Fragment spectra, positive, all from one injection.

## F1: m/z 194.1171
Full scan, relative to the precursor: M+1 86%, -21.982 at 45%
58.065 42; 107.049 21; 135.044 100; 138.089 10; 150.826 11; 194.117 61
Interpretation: Neutral losses: C3H9N to 135.044. Small ions: 107.049 C7H7O+, 58.065 C3H8N+. Formula: undetermined. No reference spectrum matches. Elutes at 13.9 min. CE 50.

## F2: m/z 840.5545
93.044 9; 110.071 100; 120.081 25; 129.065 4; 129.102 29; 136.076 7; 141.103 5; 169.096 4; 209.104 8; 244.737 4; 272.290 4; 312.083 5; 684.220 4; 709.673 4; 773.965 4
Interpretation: Small ions: 136.076 C8H10NO+, 129.102 C6H13N2O+, 120.081 C8H10N+, 110.071 C5H8N3+, 93.044 C5H5N2+. Formula: undetermined. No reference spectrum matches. The spectrum may be mixed. Elutes at 13.9 min. CE 50.

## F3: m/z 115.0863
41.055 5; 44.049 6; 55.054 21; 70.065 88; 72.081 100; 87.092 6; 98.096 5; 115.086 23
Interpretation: Likely formula C5H10N2O ([M+H]+, ion C5H11N2O+). The spectrum may be mixed. Elutes at 13.9 min. CE 50.
Assigned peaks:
  44.049 C2H6N+
  55.054 C4H7+
  70.065 C4H8N+
  72.081 C4H10N+
  87.092 C4H11N2+
  115.086 C5H11N2O+ (precursor)

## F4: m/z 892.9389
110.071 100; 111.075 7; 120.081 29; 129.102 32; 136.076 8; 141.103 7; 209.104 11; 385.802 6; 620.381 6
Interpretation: Small ions: 136.076 C8H10NO+, 129.102 C6H13N2O+, 120.081 C8H10N+, 110.071 C5H8N3+. Formula: undetermined. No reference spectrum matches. The spectrum may be mixed. Elutes at 13.8 min. CE 50.

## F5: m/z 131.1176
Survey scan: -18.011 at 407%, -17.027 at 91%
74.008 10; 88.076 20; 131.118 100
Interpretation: Likely formula C6H14N2O ([M+H]+, ion C6H15N2O+). This scan alone may not settle the call. Elutes at 13.8 min. CE 50.
Assigned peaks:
  88.076 C4H10NO+
  131.118 C6H15N2O+ (precursor)
Ranked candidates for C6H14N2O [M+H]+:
  23% 1-Piperazineethanol, OCCN1CCNCC1
  77% something else

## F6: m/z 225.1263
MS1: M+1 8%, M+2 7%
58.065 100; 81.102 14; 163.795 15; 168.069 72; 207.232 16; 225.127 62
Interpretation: Likely formula C8H20N2O3S ([M+H]+, ion C8H21N2O3S+). Elutes at 13.9 min. CE 50.
Assigned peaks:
  58.065 C3H8N+
  168.069 C5H14NO3S+
  225.127 C8H21N2O3S+ (precursor)

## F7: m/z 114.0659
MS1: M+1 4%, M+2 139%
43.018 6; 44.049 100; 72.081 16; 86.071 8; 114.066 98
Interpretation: [M+H]+ of C4H7N3O, probably Creatinine, CN1CC(=O)NC1=N. Elutes at 13.9 min. CE 50.
Assigned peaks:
  43.018 C2H3O+
  44.049 C2H6N+
  86.071 C3H8N3+
  114.066 C4H8N3O+ (precursor)
Ranked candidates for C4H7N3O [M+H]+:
  87% Creatinine, CN1CC(=O)NC1=N
  13% something else

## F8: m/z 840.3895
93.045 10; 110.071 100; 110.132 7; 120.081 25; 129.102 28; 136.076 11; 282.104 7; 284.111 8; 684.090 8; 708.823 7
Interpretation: Small ions: 136.076 C8H10NO+, 129.102 C6H13N2O+, 120.081 C8H10N+, 110.071 C5H8N3+, 93.045 C5H5N2+. Formula: undetermined. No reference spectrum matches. The spectrum may be mixed. Elutes at 13.9 min. CE 50.

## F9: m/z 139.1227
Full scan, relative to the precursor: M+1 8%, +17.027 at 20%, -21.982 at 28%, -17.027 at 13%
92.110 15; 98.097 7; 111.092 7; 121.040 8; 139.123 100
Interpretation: The ion is C8H15N2+. This scan alone may not settle the call. Elutes at 13.8 min. CE 50.

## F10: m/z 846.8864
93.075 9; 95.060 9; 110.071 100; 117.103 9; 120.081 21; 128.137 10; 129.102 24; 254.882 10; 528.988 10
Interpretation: Small ions: 129.102 C6H13N2O+, 120.081 C8H10N+, 110.071 C5H8N3+, 95.060 C5H7N2+. Formula: undetermined. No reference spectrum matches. The spectrum may be mixed. Elutes at 13.8 min. CE 50.

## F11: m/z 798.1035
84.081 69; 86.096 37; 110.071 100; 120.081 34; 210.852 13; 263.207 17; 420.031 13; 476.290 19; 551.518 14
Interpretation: Small ions: 120.081 C8H10N+, 110.071 C5H8N3+, 86.096 C5H12N+, 84.081 C5H10N+. Formula: undetermined. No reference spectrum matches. The spectrum may be mixed. Elutes at 13.8 min. CE 50.

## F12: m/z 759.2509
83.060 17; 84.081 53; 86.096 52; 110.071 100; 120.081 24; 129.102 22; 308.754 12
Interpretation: Small ions: 129.102 C6H13N2O+, 120.081 C8H10N+, 110.071 C5H8N3+, 86.096 C5H12N+, 84.081 C5H10N+, 83.060 C4H7N2+. Formula: undetermined. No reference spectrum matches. The spectrum may be mixed. Elutes at 13.8 min. CE 50.

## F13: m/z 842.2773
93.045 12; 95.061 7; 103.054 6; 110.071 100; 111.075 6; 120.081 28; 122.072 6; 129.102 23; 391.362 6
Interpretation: Small ions: 129.102 C6H13N2O+, 120.081 C8H10N+, 110.071 C5H8N3+, 103.054 C8H7+, 95.061 C5H7N2+, 93.045 C5H5N2+. Formula: undetermined. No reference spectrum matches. The spectrum may be mixed. Elutes at 13.9 min. CE 50.

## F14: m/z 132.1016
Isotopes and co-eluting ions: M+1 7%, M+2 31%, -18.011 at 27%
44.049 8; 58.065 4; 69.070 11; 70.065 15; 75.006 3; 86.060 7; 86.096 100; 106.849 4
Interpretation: [M+H]+ of C6H13NO2; probably Leucine, CC(C)CC(N)C(=O)O or a near isomer. Likely class: Carboxylic acids and derivatives. Elutes at 13.8 min. CE 50.
Assigned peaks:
  44.049 C2H6N+
  58.065 C3H8N+
  69.070 C5H9+
  70.065 C4H8N+
  86.060 C4H8NO+
  86.096 C5H12N+
Ranked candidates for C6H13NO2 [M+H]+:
  81% Leucine, CC(C)CC(N)C(=O)O
  19% something else

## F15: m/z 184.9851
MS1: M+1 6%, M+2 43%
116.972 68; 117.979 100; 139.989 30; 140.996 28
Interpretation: Likely inorganic or metal-containing ion. Elutes at 13.8 min. CE 50.

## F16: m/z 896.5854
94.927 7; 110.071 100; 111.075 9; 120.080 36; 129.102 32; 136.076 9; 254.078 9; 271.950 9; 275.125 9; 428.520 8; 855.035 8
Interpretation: Small ions: 136.076 C8H10NO+, 129.102 C6H13N2O+, 120.080 C8H10N+, 110.071 C5H8N3+. Formula: undetermined. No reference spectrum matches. Elutes at 13.8 min. CE 50.

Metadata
Organism or sample type: Homo sapiens (uninfected)
Acquired on: Thermo Orbitrap Exploris 240
Health: uninfected
Dose: 41 µM
Time: 8 h
Material: red blood cells
Sample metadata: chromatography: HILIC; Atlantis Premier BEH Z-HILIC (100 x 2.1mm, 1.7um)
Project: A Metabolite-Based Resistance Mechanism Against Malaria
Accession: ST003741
